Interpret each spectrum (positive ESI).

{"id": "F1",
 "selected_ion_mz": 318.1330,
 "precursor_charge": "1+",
 "msms": [[63.9782, 5], [89.0596, 8], [114.9457, 6], [122.9155, 6], [163.0988, 26, "C10H13NO+•"], [164.1032, 6], [190.8212, 6], [193.8917, 6], [272.0908, 33, "C15H14NO4+"], [290.1015, 29, "C15H16NO5+"], [307.7738, 8], [318.1335, 100, "precursor"]]}
Ion formula probably C17H20NO5+. (p = 0.52). Retention 1.5 min.
Structure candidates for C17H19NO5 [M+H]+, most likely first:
- CCOC(=O)c1c(C)nc(C)c(C(=O)OCC)c1-c1ccco1: 0.27
- CCOC(=O)c1c(O)c2cc(OC)cc3c2n(c1=O)C(C)CC3: 0.03
- none of these: 0.70

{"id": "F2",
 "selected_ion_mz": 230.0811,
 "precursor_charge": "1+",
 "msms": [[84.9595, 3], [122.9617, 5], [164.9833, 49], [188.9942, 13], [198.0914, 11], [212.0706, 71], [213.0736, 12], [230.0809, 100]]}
Ion formula probably C13H12NO3+. Retention 1.5 min.

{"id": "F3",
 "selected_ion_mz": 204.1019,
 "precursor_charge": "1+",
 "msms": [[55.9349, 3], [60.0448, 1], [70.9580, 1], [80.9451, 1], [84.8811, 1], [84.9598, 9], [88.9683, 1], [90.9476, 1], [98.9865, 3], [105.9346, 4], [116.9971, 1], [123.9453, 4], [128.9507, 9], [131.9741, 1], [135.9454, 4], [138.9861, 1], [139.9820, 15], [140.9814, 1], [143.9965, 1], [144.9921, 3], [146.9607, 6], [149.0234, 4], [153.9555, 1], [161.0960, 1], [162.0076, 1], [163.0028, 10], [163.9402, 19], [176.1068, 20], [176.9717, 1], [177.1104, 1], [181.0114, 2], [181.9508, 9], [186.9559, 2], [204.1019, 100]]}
Likely inorganic or metal-containing ion. A better scan would help confirm this. (p = 0.76). Retention 1.5 min.

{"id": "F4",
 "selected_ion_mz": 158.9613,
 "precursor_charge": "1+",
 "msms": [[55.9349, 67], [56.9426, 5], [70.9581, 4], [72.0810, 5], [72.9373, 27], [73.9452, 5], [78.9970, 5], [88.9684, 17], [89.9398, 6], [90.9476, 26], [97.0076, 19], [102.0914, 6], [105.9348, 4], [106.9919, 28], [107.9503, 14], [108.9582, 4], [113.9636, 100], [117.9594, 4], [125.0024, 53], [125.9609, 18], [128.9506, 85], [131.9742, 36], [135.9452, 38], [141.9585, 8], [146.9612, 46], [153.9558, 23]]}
Likely inorganic or metal-containing ion. (p = 0.80). Retention 1.6 min.

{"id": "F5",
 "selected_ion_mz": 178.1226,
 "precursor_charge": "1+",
 "msms": [[55.9348, 2], [58.0656, 20, "C3H8N+ dimethyliminium"], [91.0542, 11, "C7H7+"], [119.0491, 45, "C8H7O+ (*CC(=O)c1ccccc1)"], [120.0524, 4], [128.9505, 6], [135.9452, 3], [146.9613, 3], [178.1225, 100, "precursor"]]}
Likely trimethyl(phenacyl)azanium, C[N+](C)(C)CC(=O)c1ccccc1 (C11H16NO, [M]+). (p = 0.76). Retention 1.6 min.
Structure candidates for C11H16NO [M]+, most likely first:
- trimethyl(phenacyl)azanium, C[N+](C)(C)CC(=O)c1ccccc1: 0.76
- none of these: 0.24

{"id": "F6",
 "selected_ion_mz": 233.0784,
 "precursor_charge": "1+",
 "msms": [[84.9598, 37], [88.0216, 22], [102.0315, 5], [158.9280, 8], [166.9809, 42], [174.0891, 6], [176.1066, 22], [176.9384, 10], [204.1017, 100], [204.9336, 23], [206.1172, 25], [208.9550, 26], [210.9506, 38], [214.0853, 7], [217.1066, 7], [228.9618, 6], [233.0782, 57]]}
Likely inorganic or metal-containing ion. A better scan would help confirm this. (p = 0.78). Retention 1.6 min.

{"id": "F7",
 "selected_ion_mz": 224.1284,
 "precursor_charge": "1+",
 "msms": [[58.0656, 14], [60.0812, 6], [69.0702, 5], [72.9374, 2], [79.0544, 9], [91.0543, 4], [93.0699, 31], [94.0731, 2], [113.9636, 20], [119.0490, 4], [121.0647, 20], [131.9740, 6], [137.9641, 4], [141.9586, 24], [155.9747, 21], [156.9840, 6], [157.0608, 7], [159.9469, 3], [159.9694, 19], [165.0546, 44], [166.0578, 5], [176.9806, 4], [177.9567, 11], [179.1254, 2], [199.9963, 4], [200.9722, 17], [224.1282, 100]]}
Composition C12H18NO3+; not identified further. Retention 1.6 min.

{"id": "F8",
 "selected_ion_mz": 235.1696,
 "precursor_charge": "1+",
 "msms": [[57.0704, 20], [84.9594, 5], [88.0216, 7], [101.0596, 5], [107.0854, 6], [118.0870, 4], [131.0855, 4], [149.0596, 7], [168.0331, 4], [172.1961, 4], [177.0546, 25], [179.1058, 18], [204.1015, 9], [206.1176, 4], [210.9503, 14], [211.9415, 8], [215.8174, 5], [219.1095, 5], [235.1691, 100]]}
Ion formula probably C15H23O2+. Retention 1.6 min.

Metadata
Source: Mus musculus
Acquired on: Q Exactive
Preparation in this study: Fecal extracts; Kinetex C18 UHPLC, 9 min gradient water/acetonitrile with 0.1% formic acid; Q Exactive positive mode data-dependent MS/MS, MS1 150-1500 m/z.
Run type: standard
Method: C18 UHPLC, Q Exactive, positive mode
Material: feces
Strain: C57BL/6N
Study: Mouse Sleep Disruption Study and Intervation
